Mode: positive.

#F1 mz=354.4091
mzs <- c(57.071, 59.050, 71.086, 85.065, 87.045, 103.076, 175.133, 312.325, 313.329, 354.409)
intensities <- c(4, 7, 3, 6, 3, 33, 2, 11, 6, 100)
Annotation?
Fragments with one fitting formula: 103.076 C5H11O2+, 87.045 C4H7O2+, 85.065 C5H9O+, 71.086 C5H11+. Formula: undetermined. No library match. Observed at 9.1 min.

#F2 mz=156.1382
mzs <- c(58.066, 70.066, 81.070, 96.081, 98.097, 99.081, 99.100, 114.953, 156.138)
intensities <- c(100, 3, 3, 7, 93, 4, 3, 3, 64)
assignment <- c("C3H8N+", NA, NA, "C6H10N+", "C6H12N+", NA, NA, NA, "C9H18NO+ (precursor)")
Annotation?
Tentatively Triacetonamine, CC1(C)CC(=O)CC(C)(C)N1 (C9H17NO, [M+H]+). Observed at 9.1 min.
Ranked candidates for C9H17NO [M+H]+: Triacetonamine, CC1(C)CC(=O)CC(C)(C)N1 (66%); something else (34%)

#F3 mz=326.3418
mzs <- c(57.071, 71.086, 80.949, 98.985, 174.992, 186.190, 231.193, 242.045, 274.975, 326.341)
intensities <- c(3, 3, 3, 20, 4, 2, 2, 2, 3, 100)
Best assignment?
Best ion formula, uncertain: C21H44NO+. Observed at 9.2 min.

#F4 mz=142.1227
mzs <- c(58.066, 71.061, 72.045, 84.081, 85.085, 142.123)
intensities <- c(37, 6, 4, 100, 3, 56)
assignment <- c("C3H8N+", NA, NA, "C5H10N+", NA, "C8H16NO+ (precursor)")
Identity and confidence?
Likely formula C8H15NO ([M+H]+, ion C8H16NO+). Observed at 9.2 min.

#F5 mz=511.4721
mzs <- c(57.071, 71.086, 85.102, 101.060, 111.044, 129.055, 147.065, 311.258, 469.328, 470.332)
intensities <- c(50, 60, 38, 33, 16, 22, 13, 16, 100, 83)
assignment <- c("C4H9+", "C5H11+", "C6H13+", "C5H9O2+", "C6H7O2+", "C6H9O3+", "C6H11O4+", "C19H35O3+", NA, NA)
Identity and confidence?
Ion formula C32H63O4+; adduct and structure open. Observed at 9.2 min.

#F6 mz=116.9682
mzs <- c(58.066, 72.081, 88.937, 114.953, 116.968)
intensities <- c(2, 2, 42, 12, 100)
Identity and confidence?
Reads as inorganic or metal-containing ion. Observed at 9.2 min.

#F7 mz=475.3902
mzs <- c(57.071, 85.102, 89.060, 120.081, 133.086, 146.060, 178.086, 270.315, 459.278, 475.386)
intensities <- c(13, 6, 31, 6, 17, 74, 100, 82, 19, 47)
assignment <- c("C4H9+", "C6H13+", NA, "C8H10N+", NA, "C9H8NO+", "C10H12NO2+", NA, NA, "C29H51N2O3+ (precursor)")
Best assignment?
Best ion formula, uncertain: C29H51N2O3+. Observed at 9.2 min.
Ranked candidates for C29H50N2O3 [M+H]+: CCCCCCCCCCCCCCCCCCNC(=O)C(Cc1ccccc1)NC(=O)OC (in silico) (19%); something else (81%)

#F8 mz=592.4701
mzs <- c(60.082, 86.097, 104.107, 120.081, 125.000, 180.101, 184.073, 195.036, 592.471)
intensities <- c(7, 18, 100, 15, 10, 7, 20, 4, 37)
assignment <- c("C3H10N+", "C5H12N+", "C5H14NO+", "C8H10N+", "C2H6O4P+", NA, "C5H15NO4P+", NA, "C32H67NO6P+ (precursor)")
Annotation?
Likely the lipid LPC O-24:1 (C32H66NO6P, [M+H]+). Observed at 9.2 min.

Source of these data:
Source: Homo sapiens
Acquired on: Q-Exactive MS
Study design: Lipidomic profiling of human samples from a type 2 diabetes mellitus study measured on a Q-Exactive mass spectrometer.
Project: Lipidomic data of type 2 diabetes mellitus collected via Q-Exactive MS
Keywords: metabolomics
